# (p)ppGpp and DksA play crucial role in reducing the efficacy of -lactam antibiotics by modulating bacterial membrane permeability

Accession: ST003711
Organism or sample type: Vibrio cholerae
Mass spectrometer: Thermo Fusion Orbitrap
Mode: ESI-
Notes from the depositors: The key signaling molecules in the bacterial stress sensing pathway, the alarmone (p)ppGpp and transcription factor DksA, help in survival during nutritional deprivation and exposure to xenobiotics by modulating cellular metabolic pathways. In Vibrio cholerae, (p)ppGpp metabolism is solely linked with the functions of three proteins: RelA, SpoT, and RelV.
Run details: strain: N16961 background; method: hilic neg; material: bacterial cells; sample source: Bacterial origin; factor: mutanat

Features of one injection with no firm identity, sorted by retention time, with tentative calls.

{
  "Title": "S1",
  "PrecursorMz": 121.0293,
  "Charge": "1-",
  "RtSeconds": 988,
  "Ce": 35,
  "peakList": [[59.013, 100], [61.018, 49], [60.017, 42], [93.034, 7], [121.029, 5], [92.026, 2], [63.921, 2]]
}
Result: Ion C7H5O2-, likely [M-H]- of C7H6O2; structure open.

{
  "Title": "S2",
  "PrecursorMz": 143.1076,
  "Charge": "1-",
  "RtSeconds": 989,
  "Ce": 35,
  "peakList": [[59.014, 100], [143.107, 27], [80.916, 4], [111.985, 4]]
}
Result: Ion C8H15O2-, likely [M-H]- of C8H16O2; structure open. (p = 0.73).
Annotated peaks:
143.107 precursor
59.014 C2H3O2- loss of C6H12
Possible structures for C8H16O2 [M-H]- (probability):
25% Hexyl acetate, CCCCCCOC(C)=O
75% something else

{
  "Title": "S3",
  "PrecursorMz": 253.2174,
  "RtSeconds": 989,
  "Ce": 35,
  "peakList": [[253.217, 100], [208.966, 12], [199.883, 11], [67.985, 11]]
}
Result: Ion formula probably C16H29O2-.

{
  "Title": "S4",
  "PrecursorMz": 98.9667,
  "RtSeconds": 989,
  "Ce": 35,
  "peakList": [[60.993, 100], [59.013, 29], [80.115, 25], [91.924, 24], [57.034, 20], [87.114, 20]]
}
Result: Formula: undetermined. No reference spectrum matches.

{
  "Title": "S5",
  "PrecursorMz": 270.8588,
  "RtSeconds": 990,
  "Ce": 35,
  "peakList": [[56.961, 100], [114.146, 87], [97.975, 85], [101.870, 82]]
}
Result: Reads as inorganic or metal-containing ion. (p = 0.65)

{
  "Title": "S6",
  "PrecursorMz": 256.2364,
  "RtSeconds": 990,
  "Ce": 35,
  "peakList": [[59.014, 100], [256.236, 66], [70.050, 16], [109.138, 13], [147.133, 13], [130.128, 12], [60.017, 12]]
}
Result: Ion C16H31O2-, likely [M-H]- of C16H32O2; structure open. Class: Fatty Acyls. What was isolated is the M+1 isotope of that ion. (p = 0.88)

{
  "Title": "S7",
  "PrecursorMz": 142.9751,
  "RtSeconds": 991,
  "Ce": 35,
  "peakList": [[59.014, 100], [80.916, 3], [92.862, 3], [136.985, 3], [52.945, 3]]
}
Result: Ion formula probably C2H4ClO5-. This ion alone may not settle the call. (p = 0.72) The spectrum may be mixed.

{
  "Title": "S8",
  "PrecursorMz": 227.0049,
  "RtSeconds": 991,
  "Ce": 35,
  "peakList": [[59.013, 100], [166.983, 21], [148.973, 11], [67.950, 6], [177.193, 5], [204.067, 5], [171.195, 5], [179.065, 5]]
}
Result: Losses from the precursor: C2H4O2 to 166.983. Formula candidates: C6H11O5S2- 0.26. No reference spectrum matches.

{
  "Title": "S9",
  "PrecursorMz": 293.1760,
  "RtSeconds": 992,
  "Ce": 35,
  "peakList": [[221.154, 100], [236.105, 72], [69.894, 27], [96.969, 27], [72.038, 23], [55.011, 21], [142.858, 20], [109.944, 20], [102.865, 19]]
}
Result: Ion formula probably C17H25O4-. (p = 0.77).
Annotated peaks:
236.105 C13H16O4-•
221.154 C14H21O2- loss of C3H4O2

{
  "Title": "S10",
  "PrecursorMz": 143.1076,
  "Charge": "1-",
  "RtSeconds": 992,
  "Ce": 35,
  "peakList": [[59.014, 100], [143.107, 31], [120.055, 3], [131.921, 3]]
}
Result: Ion C8H15O2-, likely [M-H]- of C8H16O2; structure open. (p = 0.73).
Annotated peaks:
143.107 precursor
59.014 C2H3O2- loss of C6H12
Possible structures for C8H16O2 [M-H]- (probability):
25% Hexyl acetate, CCCCCCOC(C)=O
75% something else

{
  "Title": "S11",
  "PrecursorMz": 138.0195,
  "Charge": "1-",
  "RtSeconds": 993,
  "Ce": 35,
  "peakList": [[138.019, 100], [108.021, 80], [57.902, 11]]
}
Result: Composition C6H4NO3-; not identified further. A better scan would help confirm this.

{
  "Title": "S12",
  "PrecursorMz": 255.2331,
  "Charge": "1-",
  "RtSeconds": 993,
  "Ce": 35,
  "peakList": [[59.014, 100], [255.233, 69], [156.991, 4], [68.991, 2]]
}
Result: Ion C16H31O2-, likely [M-H]- of C16H32O2; structure open. (p = 0.72).
Annotated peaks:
255.233 precursor
59.014 C2H3O2-
Possible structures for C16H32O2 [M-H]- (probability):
7% tetradecan-7-yl acetate, CCCCCCCC(CCCCCC)OC(C)=O
6% Tetradecyl acetate, CCCCCCCCCCCCCCOC(C)=O
6% tetradecan-2-yl acetate, CCCCCCCCCCCCC(C)OC(C)=O
5% tetradecan-6-yl acetate, CCCCCCCCC(CCCCC)OC(C)=O
76% something else

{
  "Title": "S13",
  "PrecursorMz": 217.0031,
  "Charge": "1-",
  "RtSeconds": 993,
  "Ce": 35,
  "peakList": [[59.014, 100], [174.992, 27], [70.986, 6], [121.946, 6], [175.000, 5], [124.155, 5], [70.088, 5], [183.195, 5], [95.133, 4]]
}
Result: Losses from the precursor: C2H2O to 174.992. Formula candidates: C4H11O6P2- 0.27. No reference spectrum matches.

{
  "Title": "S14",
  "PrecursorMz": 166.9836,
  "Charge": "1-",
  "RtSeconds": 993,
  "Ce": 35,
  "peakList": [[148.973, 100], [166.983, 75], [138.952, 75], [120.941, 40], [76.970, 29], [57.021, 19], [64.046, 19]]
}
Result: Reads as inorganic or metal-containing ion. (p = 0.80)

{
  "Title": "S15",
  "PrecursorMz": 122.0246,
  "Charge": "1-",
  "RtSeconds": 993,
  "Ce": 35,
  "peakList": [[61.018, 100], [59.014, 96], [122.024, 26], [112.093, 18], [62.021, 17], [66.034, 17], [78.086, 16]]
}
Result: Composition C6H4NO2-; not identified further. A better scan would help confirm this.
